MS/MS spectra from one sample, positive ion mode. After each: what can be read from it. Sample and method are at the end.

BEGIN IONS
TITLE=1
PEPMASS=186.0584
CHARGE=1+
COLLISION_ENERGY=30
186.0583 999 C8H12NO2S+ (precursor)
106.0653 60 C7H8N+ (loss of CH4O2S)
168.0479 18 C8H10NOS+ (loss of H2O)
93.0575 11 C6H7N+•
END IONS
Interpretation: Ion formula probably C8H12NO2S+. This spectrum alone may not be enough to confirm it. (p = 0.73). Observed at 0.3 min.

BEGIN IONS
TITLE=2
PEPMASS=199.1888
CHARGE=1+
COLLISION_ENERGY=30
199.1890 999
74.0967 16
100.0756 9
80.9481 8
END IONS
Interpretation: The ion is C12H24NO+. The selected precursor is its M+1 isotope peak. (p = 0.91). Observed at 0.3 min.

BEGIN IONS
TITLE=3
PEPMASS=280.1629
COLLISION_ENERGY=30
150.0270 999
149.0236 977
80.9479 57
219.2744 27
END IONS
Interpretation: The ion is C16H23O4+. The selected precursor is its M+1 isotope peak. Observed at 0.2 min.

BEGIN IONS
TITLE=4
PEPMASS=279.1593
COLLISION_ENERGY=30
149.0236 999 C8H5O3+ (loss of C8H18O)
80.9480 104
205.0862 20
END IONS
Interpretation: Ion C16H23O4+, likely [M+H]+ of C16H22O4; structure open. Class: Benzene and substituted derivatives. (p = 1.00). Observed at 0.2 min.
Ranked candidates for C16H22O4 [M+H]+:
- 0.30 Dibutyl phthalate, CCCCOC(=O)c1ccccc1C(=O)OCCCC
- 0.07 Diisobutyl phthalate, CC(C)COC(=O)c1ccccc1C(=O)OCC(C)C
- 0.63 other

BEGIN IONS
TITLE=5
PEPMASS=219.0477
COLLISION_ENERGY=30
219.0476 999 C12H11O2S+ (precursor)
141.0006 794 C6H5O2S+ (loss of C6H6)
95.0493 429 C6H7O+ (loss of C6H4OS)
82.9450 400
105.0448 231
90.9766 135
77.0387 81 C6H5+ (loss of C6H6O2S)
161.1328 29
126.0960 21
77.9651 18
END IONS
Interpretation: [M+H]+ of C12H10O2S; probably Diphenylsulfone, O=S(=O)(c1ccccc1)c1ccccc1 or a near isomer. Class: Benzene and substituted derivatives. (p = 0.82). Observed at 0.3 min.
Ranked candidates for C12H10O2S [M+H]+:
- 0.45 Diphenylsulfone, O=S(=O)(c1ccccc1)c1ccccc1
- 0.55 other

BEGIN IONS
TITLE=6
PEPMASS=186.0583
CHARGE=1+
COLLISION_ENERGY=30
186.0583 999 C8H12NO2S+ (precursor)
106.0653 65 C7H8N+ (loss of CH4O2S)
168.0477 22 C8H10NOS+ (loss of H2O)
93.0575 11 C6H7N+•
END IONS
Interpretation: Ion formula probably C8H12NO2S+. This spectrum alone may not be enough to confirm it. (p = 0.59). Observed at 0.2 min.

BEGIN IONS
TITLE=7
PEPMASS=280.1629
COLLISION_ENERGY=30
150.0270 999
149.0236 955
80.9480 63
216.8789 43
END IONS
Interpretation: The ion is C16H23O4+. The selected precursor is its M+1 isotope peak. Observed at 0.3 min.

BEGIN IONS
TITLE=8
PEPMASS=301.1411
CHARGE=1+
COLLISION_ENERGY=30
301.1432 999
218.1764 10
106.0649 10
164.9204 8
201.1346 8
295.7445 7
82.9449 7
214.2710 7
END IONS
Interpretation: The ion is C16H22NaO4+. This ion alone may not settle the call. Observed at 0.3 min.

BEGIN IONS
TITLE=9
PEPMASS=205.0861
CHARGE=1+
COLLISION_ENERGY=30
149.0236 999 C8H5O3+ (loss of C4H8)
121.0285 21
END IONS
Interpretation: Ion formula probably C12H13O3+. Possibly formed in the source. (p = 0.88). Observed at 0.2 min.

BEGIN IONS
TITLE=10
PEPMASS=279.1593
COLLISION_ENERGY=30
149.0237 999 C8H5O3+ (loss of C8H18O)
80.9480 97
205.0864 23
END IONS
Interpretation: Ion C16H23O4+, likely [M+H]+ of C16H22O4; structure open. Class: Benzene and substituted derivatives. (p = 1.00). Observed at 0.3 min.
Ranked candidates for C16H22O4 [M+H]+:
- 0.30 Dibutyl phthalate, CCCCOC(=O)c1ccccc1C(=O)OCCCC
- 0.06 Diisobutyl phthalate, CC(C)COC(=O)c1ccccc1C(=O)OCC(C)C
- 0.64 other

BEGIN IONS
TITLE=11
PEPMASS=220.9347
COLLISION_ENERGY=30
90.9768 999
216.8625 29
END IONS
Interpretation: Reads as inorganic or metal-containing ion. (p = 0.65). Observed at 0.2 min.

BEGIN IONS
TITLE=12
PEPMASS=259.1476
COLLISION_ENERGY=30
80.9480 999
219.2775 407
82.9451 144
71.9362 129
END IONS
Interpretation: Ion formula probably C12H23N2O2S+. This ion alone may not settle the call. Observed at 0.2 min.

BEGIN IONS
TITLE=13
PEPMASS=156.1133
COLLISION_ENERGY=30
111.0919 999 C6H11N2+ (loss of CH3NO)
156.1135 195 C7H14N3O+ (precursor)
84.0810 145 C5H10N+ (loss of C2H4N2O)
112.0763 57 C6H10NO+ (loss of CH4N2)
END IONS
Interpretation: Ion C7H14N3O+, likely [M+H]+ of C7H13N3O; structure open. Class: Carboxylic acids and derivatives. (p = 0.71). Observed at 0.2 min.

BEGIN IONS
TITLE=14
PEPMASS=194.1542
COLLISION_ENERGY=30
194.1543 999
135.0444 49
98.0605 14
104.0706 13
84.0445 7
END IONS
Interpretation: Ion formula probably C12H20NO+. This spectrum alone may not be enough to confirm it. Observed at 0.2 min.

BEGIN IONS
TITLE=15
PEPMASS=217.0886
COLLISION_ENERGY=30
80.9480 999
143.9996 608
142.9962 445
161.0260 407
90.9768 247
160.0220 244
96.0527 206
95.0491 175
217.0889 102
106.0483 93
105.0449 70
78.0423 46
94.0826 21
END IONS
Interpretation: Losses from the precursor: C4H8 to 161.0260. Small ions: 95.0491 C6H7O+. Observed at 0.3 min.

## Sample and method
Source: Arabidopsis thaliana
Mass spectrometer: Thermo Q Exactive HF hybrid Orbitrap
Method: lipidomics, CSH C18, positive mode
Material: plant tissue
Dataset: Arabidopsis Nit1 knockout metabolomics
